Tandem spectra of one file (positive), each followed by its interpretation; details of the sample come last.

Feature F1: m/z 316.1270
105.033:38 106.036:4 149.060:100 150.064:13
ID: [M+H]+ of C18H18O5, probably Diethylene glycol dibenzoate, O=C(OCCOCCOC(=O)c1ccccc1)c1ccccc1. What was isolated is the M+1 isotope of that ion. Estimated probability 0.80. tR 4.0 min.

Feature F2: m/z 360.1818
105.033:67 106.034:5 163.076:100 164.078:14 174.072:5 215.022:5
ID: [M+NH4]+ of C20H22O5; best candidate, uncertain: Di(propylene glycol) dibenzoate, CC(COCC(C)OC(=O)c1ccccc1)OC(=O)c1ccccc1. Class: Benzene and substituted derivatives. Estimated probability 0.63. tR 4.0 min.
Ranked candidates for C20H22O5 [M+NH4]+: Di(propylene glycol) dibenzoate, CC(COCC(C)OC(=O)c1ccccc1)OC(=O)c1ccccc1, p=63%; 2-(2-benzoyloxypropoxy)propyl benzoate, CC(COC(=O)c1ccccc1)OCC(C)OC(=O)c1ccccc1, p=14%; 2-(1-benzoyloxypropan-2-yloxy)propyl benzoate, CC(COC(=O)c1ccccc1)OC(C)COC(=O)c1ccccc1, p=6%; 3-(3-benzoyloxypropoxy)propyl benzoate, O=C(OCCCOCCCOC(=O)c1ccccc1)c1ccccc1, p=4%; something else, p=13%
Peaks: m/z 163.076 C10H11O2+ (loss of C10H15NO3); m/z 105.033 C7H5O+

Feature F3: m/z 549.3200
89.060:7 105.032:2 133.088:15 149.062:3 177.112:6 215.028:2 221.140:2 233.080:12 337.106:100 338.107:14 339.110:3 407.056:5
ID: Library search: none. Candidate ion formulas, none certain: C26H49N2O8S+ (94% of fragment height). Low-mass fragments fit 89.060 C4H9O2+. tR 4.0 min.

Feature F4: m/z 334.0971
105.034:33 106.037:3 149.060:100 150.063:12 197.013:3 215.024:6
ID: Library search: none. No confident formula. tR 4.1 min.

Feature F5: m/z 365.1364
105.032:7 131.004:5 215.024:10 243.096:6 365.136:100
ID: Best ion formula, uncertain: C20H22NaO5+. A better scan would help confirm this. tR 4.2 min.

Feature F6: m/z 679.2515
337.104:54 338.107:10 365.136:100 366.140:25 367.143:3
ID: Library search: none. Candidate ion formulas, none certain: C40H39O10+ (100% of fragment height). tR 4.4 min.

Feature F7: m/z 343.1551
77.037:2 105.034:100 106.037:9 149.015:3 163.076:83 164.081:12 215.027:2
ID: [M+H]+ of C20H22O5; best candidate, uncertain: Di(propylene glycol) dibenzoate, CC(COCC(C)OC(=O)c1ccccc1)OC(=O)c1ccccc1. Class: Benzene and substituted derivatives. Estimated probability 0.61. tR 4.5 min.
Ranked candidates for C20H22O5 [M+H]+: Di(propylene glycol) dibenzoate, CC(COCC(C)OC(=O)c1ccccc1)OC(=O)c1ccccc1, p=61%; 2-(2-benzoyloxypropoxy)propyl benzoate, CC(COC(=O)c1ccccc1)OCC(C)OC(=O)c1ccccc1, p=11%; 3-(3-benzoyloxypropoxy)propyl benzoate, O=C(OCCCOCCCOC(=O)c1ccccc1)c1ccccc1, p=10%; 2-(1-benzoyloxypropan-2-yloxy)propyl benzoate, CC(COC(=O)c1ccccc1)OC(C)COC(=O)c1ccccc1, p=9%; something else, p=9%
Peaks: m/z 163.076 C10H11O2+ (loss of C10H12O3); m/z 105.034 C7H5O+

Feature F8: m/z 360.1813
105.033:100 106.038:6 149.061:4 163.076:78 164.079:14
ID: [M+NH4]+ of C20H22O5; best candidate, uncertain: Di(propylene glycol) dibenzoate, CC(COCC(C)OC(=O)c1ccccc1)OC(=O)c1ccccc1. Estimated probability 0.63. tR 4.5 min.
Ranked candidates for C20H22O5 [M+NH4]+: Di(propylene glycol) dibenzoate, CC(COCC(C)OC(=O)c1ccccc1)OC(=O)c1ccccc1, p=63%; 2-(2-benzoyloxypropoxy)propyl benzoate, CC(COC(=O)c1ccccc1)OCC(C)OC(=O)c1ccccc1, p=14%; 2-(1-benzoyloxypropan-2-yloxy)propyl benzoate, CC(COC(=O)c1ccccc1)OC(C)COC(=O)c1ccccc1, p=6%; 3-(3-benzoyloxypropoxy)propyl benzoate, O=C(OCCCOCCCOC(=O)c1ccccc1)c1ccccc1, p=4%; something else, p=13%
Peaks: m/z 163.076 C10H11O2+ (loss of C10H15NO3); m/z 149.061 C9H9O2+; m/z 105.033 C7H5O+

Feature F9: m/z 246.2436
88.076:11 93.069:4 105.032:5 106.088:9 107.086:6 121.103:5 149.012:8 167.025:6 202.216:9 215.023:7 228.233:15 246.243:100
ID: Best ion formula, uncertain: C14H32NO2+. Estimated probability 0.88. tR 4.6 min.
Ranked candidates: 2-[decyl(2-hydroxyethyl)amino]ethanol, CCCCCCCCCCN(CCO)CCO as [M+H]+, p=13%; Myristic acid, CCCCCCCCCCCCCC(=O)O as [M+NH4]+, p=7%; something else, p=80%
Peaks: m/z 246.243 C14H32NO2+ (precursor); m/z 228.233 C14H30NO+ (loss of H2O); m/z 202.216 C12H28NO+ (loss of C2H4O); m/z 107.086 C8H11+ (loss of C6H21NO2); m/z 106.088 C4H12NO2+ (loss of C10H20); m/z 93.069 C7H9+ (loss of C7H23NO2); m/z 88.076 C4H10NO+ (loss of C10H22O)

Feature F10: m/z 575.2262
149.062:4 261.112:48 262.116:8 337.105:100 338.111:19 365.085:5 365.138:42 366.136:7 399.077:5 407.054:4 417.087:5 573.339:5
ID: Best ion formula, uncertain: C31H36NaO9+. Estimated probability 0.60. tR 4.7 min.
Peaks: m/z 149.062 C9H9O2+

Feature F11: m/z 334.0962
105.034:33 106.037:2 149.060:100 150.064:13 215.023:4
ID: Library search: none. No confident formula. tR 4.8 min.

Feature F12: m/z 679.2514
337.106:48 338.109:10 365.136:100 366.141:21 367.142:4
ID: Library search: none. Candidate ion formulas, none certain: C40H39O10+ (100% of fragment height). tR 4.9 min.

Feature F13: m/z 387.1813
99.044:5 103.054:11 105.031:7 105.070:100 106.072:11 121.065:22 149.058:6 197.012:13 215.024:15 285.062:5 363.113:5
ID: Ion C22H27O6+, likely [M+H]+ of C22H26O6; structure open. Estimated probability 0.89. tR 5.1 min.
Ranked candidates for C22H26O6 [M+H]+: Cc1ccc(C2OC3COC(c4ccc(C)cc4)OC3C(C(O)CO)O2)cc1, p=51%; Cc1ccc(C2OCC(C3OC(c4ccc(C)cc4)OC3C(O)CO)O2)cc1, p=5%; Cc1ccc(C2OCC(C(O)C(O)C3COC(c4ccc(C)cc4)O3)O2)cc1, p=4%; something else, p=40%
Peaks: m/z 149.058 C9H9O2+; m/z 121.065 C8H9O+; m/z 105.070 C8H9+; m/z 103.054 C8H7+; m/z 99.044 C5H7O2+

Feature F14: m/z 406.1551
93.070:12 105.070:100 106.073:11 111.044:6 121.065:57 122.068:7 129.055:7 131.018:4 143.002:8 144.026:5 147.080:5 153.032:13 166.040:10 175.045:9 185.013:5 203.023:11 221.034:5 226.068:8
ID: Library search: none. No confident formula. tR 5.3 min.

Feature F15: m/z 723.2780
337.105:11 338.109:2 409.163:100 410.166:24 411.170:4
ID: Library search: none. Candidate ion formulas, none certain: C42H43O11+ (100% of fragment height). tR 5.4 min.

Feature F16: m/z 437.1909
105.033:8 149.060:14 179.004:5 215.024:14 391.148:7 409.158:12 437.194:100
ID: Best ion formula, uncertain: C24H30NaO6+. A better scan would help confirm this. Estimated probability 0.67. tR 5.8 min.
Ranked candidates for C24H30O6 [M+Na]+: Eplerenone, COC(=O)C1CC2=CC(=O)CCC2(C)C23OC2CC2(C)C(CCC24CCC(=O)O4)C13, p=21%; Dimethyldibenzylidene sorbitol, Cc1ccc(C2OC3COC(c4ccc(C)c(C)c4)OC3C(C(O)CO)O2)cc1C, p=5%; CCc1ccc(C2OC3COC(c4ccc(CC)cc4)OC3C(C(O)CO)O2)cc1, p=3%; something else, p=71%
Peaks: m/z 437.194 C24H30NaO6+ (precursor); m/z 409.158 C22H26NaO6+ (loss of C2H4); m/z 149.060 C9H9O2+; m/z 105.033 C7H5O+

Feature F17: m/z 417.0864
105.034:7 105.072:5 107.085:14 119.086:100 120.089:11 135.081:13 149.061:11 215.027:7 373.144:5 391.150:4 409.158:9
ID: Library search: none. Candidate ion formulas, none certain: C21H18KN2O5+ (81% of fragment height). tR 5.8 min.

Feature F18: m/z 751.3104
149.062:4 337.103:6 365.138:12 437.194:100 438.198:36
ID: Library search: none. Candidate ion formulas, none certain: C40H51N2O8S2+ (100% of fragment height). tR 5.9 min.

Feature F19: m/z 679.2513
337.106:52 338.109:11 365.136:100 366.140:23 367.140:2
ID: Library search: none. Candidate ion formulas, none certain: C40H39O10+ (100% of fragment height). tR 6.0 min.

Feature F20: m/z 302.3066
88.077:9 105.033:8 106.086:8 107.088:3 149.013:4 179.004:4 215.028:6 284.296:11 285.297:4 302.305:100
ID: Ion formula C18H40NO2+; adduct and structure open. tR 6.1 min.

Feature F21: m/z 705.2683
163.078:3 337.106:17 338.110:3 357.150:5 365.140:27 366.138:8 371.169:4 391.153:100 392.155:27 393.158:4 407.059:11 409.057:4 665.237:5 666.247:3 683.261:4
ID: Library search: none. Candidate ion formulas, none certain: C42H41O10+ (92% of fragment height). tR 6.4 min.

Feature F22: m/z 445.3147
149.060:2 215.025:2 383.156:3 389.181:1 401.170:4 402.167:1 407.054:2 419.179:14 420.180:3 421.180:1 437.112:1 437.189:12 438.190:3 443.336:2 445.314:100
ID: Best ion formula, uncertain: C22H46NaO7+. Another ion of the same compound would help confirm this. tR 6.6 min.

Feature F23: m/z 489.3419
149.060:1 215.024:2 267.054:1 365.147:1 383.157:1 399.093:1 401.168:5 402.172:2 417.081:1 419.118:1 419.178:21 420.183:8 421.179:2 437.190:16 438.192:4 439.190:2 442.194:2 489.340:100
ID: Best ion formula, uncertain: C24H50NaO8+. Another ion of the same compound would help confirm this. tR 6.6 min.

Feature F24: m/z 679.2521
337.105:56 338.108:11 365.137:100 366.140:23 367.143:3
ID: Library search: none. Candidate ion formulas, none certain: C40H39O10+ (100% of fragment height). tR 6.8 min.

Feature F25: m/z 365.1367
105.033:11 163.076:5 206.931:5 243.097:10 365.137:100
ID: Best ion formula, uncertain: C20H22NaO5+. Estimated probability 0.72. tR 7.0 min.
Ranked candidates for C20H22O5 [M+Na]+: Di(propylene glycol) dibenzoate, CC(COCC(C)OC(=O)c1ccccc1)OC(=O)c1ccccc1, p=39%; 2-(2-benzoyloxypropoxy)propyl benzoate, CC(COC(=O)c1ccccc1)OCC(C)OC(=O)c1ccccc1, p=14%; 3-(3-benzoyloxypropoxy)propyl benzoate, O=C(OCCCOCCCOC(=O)c1ccccc1)c1ccccc1, p=4%; something else, p=43%
Peaks: m/z 365.137 C20H22NaO5+ (precursor); m/z 243.097 C13H16NaO3+ (loss of C7H6O2); m/z 163.076 C10H11O2+; m/z 105.033 C7H5O+

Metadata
Instrument: maXis
Study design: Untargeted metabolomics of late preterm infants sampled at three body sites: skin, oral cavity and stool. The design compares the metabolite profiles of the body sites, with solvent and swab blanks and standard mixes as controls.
Sample: method: C18 RP-UPLC maXis Impact positive mode; run type: blank
Keywords: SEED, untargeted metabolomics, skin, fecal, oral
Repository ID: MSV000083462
